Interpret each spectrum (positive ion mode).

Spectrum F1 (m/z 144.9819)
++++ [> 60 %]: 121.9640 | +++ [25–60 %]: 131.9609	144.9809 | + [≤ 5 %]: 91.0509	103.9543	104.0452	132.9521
Likely inorganic or metal-containing ion. tR 8.0 min.

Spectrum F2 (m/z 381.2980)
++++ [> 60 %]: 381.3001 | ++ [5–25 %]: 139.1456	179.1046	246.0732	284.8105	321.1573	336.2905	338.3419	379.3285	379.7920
Tentative composition C23H41O4+. A better scan would help confirm this. tR 7.8 min.

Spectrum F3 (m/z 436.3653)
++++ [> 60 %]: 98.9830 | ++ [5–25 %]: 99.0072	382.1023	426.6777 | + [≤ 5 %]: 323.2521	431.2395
Tentative composition C24H52O4P+. What was isolated is the M+1 isotope of that ion. tR 7.6 min.

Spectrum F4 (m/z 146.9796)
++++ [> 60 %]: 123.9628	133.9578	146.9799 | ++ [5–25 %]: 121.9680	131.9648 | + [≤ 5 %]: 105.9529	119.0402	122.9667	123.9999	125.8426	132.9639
Likely inorganic or metal-containing ion. tR 8.4 min.

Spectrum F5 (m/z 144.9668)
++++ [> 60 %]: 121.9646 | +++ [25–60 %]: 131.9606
Likely inorganic or metal-containing ion. tR 8.5 min.

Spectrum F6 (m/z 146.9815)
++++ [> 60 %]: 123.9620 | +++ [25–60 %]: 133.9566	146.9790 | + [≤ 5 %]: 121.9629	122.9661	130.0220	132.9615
Likely inorganic or metal-containing ion. tR 8.3 min.

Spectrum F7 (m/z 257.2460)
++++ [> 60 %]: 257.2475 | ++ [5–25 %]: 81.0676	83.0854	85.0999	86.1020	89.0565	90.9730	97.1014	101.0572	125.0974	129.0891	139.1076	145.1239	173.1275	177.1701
Tentative composition C16H33O2+. tR 7.6 min.

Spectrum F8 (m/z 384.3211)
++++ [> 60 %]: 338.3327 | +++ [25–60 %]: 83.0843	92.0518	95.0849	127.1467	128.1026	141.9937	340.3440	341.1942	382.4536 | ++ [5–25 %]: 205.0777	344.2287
No confident match or formula. tR 8.3 min.

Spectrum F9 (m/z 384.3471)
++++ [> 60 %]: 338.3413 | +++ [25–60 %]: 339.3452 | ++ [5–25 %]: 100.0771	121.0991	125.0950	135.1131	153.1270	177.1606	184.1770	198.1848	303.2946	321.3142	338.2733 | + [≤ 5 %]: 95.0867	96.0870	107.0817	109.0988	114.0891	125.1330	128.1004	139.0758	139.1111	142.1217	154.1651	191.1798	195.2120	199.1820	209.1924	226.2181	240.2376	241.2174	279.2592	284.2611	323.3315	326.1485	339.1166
C23H46NO3+; most likely C23H45NO3 as [M+H]+. No structure assigned. Likely class: Carboxylic acids and derivatives. tR 7.7 min.
Peak assignments: 125.0950 C8H13O+; 139.1111 C9H15O+; 153.1270 C10H17O+; 198.1848 C12H24NO+; 321.3142 C22H41O+ (loss of CH5NO2); 338.3413 C22H44NO+ (loss of CH2O2)

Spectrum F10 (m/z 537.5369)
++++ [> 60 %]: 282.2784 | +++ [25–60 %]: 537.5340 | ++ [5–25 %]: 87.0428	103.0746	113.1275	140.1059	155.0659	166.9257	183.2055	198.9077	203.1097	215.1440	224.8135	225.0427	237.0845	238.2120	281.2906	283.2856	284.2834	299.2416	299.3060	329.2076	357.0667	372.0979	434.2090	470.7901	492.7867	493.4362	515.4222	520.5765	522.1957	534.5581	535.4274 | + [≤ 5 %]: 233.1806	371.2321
Tentative composition C34H69N2O2+. tR 8.5 min.
Peak assignments: 103.0746 C5H11O2+; 140.1059 C8H14NO+; 282.2784 C18H36NO+; 299.3060 C18H39N2O+; 537.5340 C34H69N2O2+ (precursor)
Possible structures for C34H68N2O2 [M+H]+ (probability): N-[2-(hexadecanoylamino)ethyl]hexadecanamide, CCCCCCCCCCCCCCCC(=O)NCCNC(=O)CCCCCCCCCCCCCCC (0.31); not listed (0.69)

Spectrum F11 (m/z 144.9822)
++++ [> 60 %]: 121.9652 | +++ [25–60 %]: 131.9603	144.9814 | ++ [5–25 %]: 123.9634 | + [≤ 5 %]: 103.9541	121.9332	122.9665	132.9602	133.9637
Likely inorganic or metal-containing ion. tR 8.5 min.

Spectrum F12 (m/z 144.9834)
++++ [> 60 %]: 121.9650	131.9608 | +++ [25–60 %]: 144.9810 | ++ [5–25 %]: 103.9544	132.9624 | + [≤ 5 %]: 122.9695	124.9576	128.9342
Tentative composition C5H2N2NaS+. A better scan would help confirm this. Much of the strong signal is not assigned to this ion. tR 7.9 min.

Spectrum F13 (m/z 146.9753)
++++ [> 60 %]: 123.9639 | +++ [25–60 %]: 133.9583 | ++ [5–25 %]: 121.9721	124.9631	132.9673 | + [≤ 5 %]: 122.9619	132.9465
Likely inorganic or metal-containing ion. tR 8.3 min.

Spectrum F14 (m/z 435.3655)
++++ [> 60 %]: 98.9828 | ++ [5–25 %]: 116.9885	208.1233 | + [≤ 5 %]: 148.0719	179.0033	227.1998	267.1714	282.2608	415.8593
Tentative composition C24H51O6+. Possibly formed in the source. Much of the strong signal is not assigned to this ion. tR 7.9 min.

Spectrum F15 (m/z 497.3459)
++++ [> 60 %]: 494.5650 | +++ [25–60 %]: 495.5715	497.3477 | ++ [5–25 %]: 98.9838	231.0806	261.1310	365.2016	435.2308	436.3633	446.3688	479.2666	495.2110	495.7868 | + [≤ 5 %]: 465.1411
Tentative composition C28H49O7+. A better scan would help confirm this. Much of the strong signal is not assigned to this ion. tR 8.0 min.

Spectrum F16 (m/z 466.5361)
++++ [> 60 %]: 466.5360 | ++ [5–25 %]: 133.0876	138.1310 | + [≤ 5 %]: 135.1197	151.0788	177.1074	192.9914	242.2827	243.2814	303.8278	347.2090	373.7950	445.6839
Tentative composition C32H68N+. A better scan would help confirm this. tR 7.9 min.

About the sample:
Acquired on: maXis
Study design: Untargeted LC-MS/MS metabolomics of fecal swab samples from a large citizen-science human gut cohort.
Sample: run type: blank
Project: AmericanGut3K dataset
